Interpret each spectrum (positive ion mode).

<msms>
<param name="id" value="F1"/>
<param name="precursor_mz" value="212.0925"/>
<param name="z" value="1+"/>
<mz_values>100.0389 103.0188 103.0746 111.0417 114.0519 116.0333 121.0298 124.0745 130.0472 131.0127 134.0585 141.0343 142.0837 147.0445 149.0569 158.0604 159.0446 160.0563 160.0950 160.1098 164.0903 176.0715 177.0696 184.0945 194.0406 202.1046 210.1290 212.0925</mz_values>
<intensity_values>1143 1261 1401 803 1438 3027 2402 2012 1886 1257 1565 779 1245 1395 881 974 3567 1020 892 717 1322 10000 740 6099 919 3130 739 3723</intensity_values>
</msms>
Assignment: Neutral losses: 2 H2O to 176.0715, CH4S to 164.0903, C3H9NO2 to 121.0298. Low-mass fragments fit 116.0333 C4H6NO3+, 103.0746 C5H11O2+, 100.0389 C4H6NO2+. Formula: undetermined. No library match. Eluted at 9.0 min. Collision energy 14.5.

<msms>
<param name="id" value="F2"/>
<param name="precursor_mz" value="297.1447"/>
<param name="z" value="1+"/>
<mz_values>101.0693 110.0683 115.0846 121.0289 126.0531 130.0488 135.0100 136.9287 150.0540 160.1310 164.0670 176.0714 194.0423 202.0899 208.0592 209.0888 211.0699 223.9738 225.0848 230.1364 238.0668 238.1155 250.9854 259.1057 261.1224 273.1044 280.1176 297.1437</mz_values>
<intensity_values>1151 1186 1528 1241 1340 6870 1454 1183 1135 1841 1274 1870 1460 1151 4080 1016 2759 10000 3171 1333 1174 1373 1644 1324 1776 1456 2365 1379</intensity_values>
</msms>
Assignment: Neutral losses: NH3 to 280.1176, 2 H2O to 261.1224. Low-mass fragments fit 130.0488 C5H8NO3+, 101.0693 C4H9N2O+. Formula: undetermined. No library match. Eluted at 9.0 min. Collision energy 21.

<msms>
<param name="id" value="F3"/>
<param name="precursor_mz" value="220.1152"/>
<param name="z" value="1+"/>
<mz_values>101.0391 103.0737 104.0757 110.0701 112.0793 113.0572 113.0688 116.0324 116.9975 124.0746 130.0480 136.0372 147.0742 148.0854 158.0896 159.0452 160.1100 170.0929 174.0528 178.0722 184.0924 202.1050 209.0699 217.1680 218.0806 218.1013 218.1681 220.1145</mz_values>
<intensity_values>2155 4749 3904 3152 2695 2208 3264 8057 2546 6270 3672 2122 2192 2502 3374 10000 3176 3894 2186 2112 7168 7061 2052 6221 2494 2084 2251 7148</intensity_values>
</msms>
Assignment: Neutral losses: H2O to 202.1050. Low-mass fragments fit 160.1100 C11H14N+, 130.0480 C5H8NO3+, 116.0324 C4H6NO3+, 110.0701 C5H8N3+. Commonly read as 110.0701 (histidine immonium), though other structures fit. Formula: undetermined. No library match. Eluted at 9.0 min. Collision energy 15.

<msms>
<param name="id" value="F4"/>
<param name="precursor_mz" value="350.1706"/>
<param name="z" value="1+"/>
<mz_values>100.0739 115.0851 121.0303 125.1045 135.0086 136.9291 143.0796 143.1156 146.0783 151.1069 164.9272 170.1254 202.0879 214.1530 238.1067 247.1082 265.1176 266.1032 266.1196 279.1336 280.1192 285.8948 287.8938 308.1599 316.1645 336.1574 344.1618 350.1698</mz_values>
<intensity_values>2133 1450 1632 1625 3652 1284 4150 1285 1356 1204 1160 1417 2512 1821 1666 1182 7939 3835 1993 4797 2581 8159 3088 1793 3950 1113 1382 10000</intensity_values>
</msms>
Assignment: Neutral losses: C2H2O to 308.1599. Low-mass fragments fit 143.0796 C6H11N2O2+, 115.0851 C5H11N2O+. Formula: undetermined. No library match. Eluted at 9.0 min. Collision energy 26.

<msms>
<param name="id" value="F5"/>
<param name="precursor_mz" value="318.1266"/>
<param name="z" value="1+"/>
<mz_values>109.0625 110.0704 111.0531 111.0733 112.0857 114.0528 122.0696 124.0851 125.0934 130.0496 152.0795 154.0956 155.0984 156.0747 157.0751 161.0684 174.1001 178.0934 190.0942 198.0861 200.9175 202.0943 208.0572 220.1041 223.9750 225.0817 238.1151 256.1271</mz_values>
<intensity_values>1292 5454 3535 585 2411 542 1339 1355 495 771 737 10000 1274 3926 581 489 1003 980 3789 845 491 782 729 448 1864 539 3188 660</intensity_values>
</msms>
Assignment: Tentative composition C12H20N3O7+. Eluted at 9.0 min. Collision energy 23.
Possible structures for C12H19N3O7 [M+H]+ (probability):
- O=C(O)C(Cc1cnc[nH]1)NC1OC(CO)C(O)C(O)C1O 0.18
- N-(1-Deoxy-1-fructosyl)histidine, O=C(O)C(Cc1c[nH]cn1)NCC1(O)OC(CO)C(O)C1O 0.17
- other 0.65
Peak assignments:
- 256.1271 C11H18N3O4+ (loss of CH2O3)
- 198.0861 C8H12N3O3+ (loss of C4H8O4)
- 156.0747 C6H10N3O2+ (loss of C6H10O5)
- 154.0956 C7H12N3O+ (loss of C5H8O6)
- 130.0496 C5H8NO3+ (loss of C7H12N2O4)
- 124.0851 C6H10N3+ (loss of C6H10O7)
- 122.0696 C6H8N3+ (loss of C6H12O7)
- 112.0857 C5H10N3+
- 110.0704 C5H8N3+
- 109.0625 C5H7N3+•

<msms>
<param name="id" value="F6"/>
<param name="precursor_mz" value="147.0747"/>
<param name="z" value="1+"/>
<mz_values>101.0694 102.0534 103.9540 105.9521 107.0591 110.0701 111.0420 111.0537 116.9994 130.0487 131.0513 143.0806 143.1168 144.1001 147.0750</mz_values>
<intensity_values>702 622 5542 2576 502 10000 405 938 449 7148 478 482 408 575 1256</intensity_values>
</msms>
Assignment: Tentative composition C5H11N2O3+. This ion alone may not settle the call. Much of the strong signal is not assigned to this ion. Eluted at 9.0 min. Collision energy 9.3.

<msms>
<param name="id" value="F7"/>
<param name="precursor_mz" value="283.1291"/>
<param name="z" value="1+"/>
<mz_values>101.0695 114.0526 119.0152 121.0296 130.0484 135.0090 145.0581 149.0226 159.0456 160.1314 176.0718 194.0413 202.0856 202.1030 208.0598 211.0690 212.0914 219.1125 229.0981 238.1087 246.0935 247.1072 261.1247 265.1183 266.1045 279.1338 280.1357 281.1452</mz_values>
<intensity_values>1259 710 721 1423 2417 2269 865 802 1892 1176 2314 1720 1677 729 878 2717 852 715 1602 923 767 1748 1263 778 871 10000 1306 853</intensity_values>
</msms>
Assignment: Tentative composition C10H23N2O5S+. A better scan would help confirm this. Eluted at 9.0 min. Collision energy 20.

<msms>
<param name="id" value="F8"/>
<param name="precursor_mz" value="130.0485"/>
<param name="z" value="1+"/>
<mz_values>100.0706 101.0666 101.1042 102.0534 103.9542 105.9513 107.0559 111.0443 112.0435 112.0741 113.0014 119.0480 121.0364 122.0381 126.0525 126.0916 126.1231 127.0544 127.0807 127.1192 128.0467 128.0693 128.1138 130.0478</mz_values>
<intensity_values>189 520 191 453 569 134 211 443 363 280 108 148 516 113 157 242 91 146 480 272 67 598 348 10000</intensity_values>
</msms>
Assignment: Tentative composition C5H8NO3+. A better scan would help confirm this. Eluted at 9.0 min. Collision energy 8.

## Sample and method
Species: Homo sapiens
Acquired on: Agilent 6550 QTOF
Material: follicular fluid
Method: HILIC positive mode
Sample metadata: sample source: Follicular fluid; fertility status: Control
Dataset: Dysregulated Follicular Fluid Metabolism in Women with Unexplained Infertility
